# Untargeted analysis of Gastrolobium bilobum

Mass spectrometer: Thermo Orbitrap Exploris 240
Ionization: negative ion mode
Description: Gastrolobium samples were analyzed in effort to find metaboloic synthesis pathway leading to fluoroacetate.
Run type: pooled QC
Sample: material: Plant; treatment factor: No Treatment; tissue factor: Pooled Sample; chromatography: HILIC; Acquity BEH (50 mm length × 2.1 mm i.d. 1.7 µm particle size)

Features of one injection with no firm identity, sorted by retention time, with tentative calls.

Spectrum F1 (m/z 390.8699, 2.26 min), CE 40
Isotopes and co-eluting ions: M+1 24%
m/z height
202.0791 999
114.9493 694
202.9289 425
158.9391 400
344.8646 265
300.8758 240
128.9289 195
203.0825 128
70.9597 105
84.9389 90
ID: Reads as inorganic or metal-containing ion.

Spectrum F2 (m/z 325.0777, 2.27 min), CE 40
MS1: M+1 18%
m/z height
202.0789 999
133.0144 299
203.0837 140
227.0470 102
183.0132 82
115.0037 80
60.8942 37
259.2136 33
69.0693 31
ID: The ion is C11H17O11-. A better scan would help confirm this. Some main peaks are unassigned, so the spectrum may be mixed.

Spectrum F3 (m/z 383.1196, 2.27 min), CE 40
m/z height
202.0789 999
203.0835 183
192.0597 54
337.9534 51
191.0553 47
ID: The ion is C14H23O12-. A better scan would help confirm this. Some main peaks are unassigned, so the spectrum may be mixed.

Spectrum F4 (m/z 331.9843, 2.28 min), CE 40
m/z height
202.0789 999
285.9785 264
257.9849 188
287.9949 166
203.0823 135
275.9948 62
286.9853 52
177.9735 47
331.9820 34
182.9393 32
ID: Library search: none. No confident formula. Losses from the precursor: CO2 to 287.9949, CH2O2 to 285.9785, C2H2O3 to 257.9849.

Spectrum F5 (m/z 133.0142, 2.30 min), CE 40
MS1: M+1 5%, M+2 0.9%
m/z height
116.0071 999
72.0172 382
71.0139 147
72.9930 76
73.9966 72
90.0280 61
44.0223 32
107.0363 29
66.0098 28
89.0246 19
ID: The ion is C4H5O5-. Some main peaks are unassigned, so the spectrum may be mixed.

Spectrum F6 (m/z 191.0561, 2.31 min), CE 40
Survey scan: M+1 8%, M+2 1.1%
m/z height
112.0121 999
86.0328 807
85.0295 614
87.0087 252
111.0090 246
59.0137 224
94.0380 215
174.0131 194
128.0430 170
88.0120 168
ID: The ion is C7H11O6-. Some main peaks are unassigned, so the spectrum may be mixed.

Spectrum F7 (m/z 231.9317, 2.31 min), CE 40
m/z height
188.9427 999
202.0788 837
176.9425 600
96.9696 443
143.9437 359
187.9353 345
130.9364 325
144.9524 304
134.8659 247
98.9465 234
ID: Reads as inorganic or metal-containing ion.

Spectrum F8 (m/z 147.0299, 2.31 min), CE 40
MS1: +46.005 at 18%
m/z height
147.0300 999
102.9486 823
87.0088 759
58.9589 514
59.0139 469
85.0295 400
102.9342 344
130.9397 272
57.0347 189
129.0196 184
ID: The ion is C5H7O5-. A better scan would help confirm this.
Fragment ions: 57.0347: C3H5O- (loss of C2H2O4) | 59.0139: C2H3O2- (loss of C3H4O3) | 85.0295: C4H5O2- (loss of CH2O3) | 87.0088: C3H3O3- (loss of C2H4O2) | 129.0196: C5H5O4- (loss of H2O) | 147.0300: C5H7O5- (precursor)

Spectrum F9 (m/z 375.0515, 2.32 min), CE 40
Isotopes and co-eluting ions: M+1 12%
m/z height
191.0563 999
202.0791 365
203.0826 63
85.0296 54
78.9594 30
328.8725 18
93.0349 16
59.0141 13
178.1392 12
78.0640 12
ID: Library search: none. Formula candidates: C13H17N2O7P2-, score 0.67. Top candidate: [M-H]- of C13H18N2O7P2.

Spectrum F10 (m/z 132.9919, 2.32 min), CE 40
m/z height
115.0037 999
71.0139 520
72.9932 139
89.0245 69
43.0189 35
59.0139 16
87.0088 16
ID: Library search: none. No confident formula. The spectrum may be mixed.

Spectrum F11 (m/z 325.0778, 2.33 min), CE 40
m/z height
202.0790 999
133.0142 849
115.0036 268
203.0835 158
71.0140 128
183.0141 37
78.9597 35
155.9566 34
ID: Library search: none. No confident formula.

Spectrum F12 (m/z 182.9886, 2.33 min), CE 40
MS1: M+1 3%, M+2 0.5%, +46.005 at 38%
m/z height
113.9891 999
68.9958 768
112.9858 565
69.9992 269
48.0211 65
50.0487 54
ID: Ion formula probably C3HF6O2-.
Fragment ions: 68.9958: CF3- | 112.9858: C2F3O2- (loss of CHF3)

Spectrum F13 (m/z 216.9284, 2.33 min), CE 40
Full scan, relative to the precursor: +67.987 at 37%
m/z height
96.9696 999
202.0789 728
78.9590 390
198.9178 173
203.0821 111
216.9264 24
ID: Reads as inorganic or metal-containing ion.

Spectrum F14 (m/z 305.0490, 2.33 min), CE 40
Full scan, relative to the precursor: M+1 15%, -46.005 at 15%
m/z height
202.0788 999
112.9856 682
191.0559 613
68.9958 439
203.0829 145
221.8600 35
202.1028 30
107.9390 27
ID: The ion is C9H12F3O8-. Another ion of the same compound would help confirm this.
Fragment ions: 68.9958: CF3- | 112.9856: C2F3O2- | 191.0559: C7H11O6-

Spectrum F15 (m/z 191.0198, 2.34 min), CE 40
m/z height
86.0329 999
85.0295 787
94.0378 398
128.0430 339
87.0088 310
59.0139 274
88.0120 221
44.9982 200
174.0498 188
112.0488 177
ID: Likely formula C6H8O7 ([M-H]-, ion C6H7O7-). Some main peaks are unassigned, so the spectrum may be mixed. The spectrum may be mixed.

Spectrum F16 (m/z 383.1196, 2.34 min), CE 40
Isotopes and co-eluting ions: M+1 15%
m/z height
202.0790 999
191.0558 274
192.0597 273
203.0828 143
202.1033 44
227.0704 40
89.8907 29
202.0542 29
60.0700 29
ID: The ion is C14H23O12-. Another ion of the same compound would help confirm this. Some main peaks are unassigned, so the spectrum may be mixed.

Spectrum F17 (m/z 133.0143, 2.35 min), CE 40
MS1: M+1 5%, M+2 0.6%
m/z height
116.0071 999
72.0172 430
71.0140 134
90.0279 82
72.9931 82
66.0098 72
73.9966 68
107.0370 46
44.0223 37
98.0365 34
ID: The ion is C4H5O5-. Some main peaks are unassigned, so the spectrum may be mixed.

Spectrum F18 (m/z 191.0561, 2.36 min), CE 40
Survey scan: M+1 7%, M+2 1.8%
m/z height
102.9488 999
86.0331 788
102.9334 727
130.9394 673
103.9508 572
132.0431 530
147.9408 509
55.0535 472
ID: Ion formula probably C7H11O6-. Some main peaks are unassigned, so the spectrum may be mixed.

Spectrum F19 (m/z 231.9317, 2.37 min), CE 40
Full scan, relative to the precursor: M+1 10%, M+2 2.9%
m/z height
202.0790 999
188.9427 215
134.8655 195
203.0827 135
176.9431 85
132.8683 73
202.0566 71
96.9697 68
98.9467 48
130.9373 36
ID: Reads as inorganic or metal-containing ion.

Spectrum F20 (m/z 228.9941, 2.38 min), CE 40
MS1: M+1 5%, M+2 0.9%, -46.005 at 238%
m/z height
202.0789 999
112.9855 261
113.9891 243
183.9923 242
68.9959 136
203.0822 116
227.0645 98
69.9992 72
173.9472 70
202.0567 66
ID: Ion formula probably C4H3F6O4-. Some main peaks are unassigned, so the spectrum may be mixed.

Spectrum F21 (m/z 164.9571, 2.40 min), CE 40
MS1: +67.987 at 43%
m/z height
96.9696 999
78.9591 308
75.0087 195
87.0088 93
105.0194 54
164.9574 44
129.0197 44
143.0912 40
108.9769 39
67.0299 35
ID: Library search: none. No confident formula.

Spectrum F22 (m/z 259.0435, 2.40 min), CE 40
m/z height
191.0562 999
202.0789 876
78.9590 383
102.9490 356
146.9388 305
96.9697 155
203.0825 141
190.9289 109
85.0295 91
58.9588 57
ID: The ion is C8H12NaO8-. Another ion of the same compound would help confirm this. Some main peaks are unassigned, so the spectrum may be mixed. The spectrum may be mixed.

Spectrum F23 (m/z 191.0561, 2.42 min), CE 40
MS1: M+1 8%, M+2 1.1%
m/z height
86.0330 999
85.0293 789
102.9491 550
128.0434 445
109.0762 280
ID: Likely formula C7H12O6 ([M-H]-, ion C7H11O6-). Some main peaks are unassigned, so the spectrum may be mixed.

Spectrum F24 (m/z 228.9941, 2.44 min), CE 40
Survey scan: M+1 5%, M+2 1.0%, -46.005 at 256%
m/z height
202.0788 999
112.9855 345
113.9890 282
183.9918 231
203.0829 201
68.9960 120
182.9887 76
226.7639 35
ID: Ion formula probably C4H3F6O4-. Some main peaks are unassigned, so the spectrum may be mixed.

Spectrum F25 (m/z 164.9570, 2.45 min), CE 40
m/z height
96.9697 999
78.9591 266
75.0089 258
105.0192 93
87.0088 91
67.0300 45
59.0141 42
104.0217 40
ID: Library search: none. No confident formula. The spectrum may be mixed.

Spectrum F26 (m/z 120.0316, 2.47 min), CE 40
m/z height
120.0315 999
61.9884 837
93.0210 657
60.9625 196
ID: Ion formula probably C4H2N5-.

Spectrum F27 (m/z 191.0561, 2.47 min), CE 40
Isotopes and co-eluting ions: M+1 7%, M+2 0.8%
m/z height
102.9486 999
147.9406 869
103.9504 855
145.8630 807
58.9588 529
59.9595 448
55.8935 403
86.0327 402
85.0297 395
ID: Likely formula C7H12O6 ([M-H]-, ion C7H11O6-). Some main peaks are unassigned, so the spectrum may be mixed.

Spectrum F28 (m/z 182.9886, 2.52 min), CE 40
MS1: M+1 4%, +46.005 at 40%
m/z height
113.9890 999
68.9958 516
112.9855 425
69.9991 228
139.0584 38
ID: Ion formula probably C3HF6O2-. Some main peaks are unassigned, so the spectrum may be mixed.

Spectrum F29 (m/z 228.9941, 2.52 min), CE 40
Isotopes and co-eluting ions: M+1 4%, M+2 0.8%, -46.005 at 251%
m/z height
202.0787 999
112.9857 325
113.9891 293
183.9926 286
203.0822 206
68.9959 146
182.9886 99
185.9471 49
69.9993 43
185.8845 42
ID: Ion formula probably C4H3F6O4-. Some main peaks are unassigned, so the spectrum may be mixed.

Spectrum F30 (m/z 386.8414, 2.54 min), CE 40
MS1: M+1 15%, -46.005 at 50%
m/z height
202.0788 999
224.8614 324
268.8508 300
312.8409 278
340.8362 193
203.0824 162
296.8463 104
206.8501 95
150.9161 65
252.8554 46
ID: Reads as inorganic or metal-containing ion.

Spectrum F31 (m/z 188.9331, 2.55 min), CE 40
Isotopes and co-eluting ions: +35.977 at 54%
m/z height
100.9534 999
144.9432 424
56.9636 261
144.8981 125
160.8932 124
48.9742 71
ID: Reads as inorganic or metal-containing ion.

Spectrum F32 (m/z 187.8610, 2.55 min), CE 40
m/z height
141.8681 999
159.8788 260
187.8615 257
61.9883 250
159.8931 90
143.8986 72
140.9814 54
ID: Reads as inorganic or metal-containing ion.

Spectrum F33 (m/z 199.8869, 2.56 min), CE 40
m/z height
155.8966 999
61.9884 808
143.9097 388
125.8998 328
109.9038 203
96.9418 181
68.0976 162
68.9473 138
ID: Reads as inorganic or metal-containing ion.

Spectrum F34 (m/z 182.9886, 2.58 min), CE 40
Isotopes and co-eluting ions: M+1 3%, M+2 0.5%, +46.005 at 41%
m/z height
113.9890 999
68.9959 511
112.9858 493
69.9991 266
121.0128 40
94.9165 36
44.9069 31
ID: Ion formula probably C3HF6O2-. Some main peaks are unassigned, so the spectrum may be mixed.
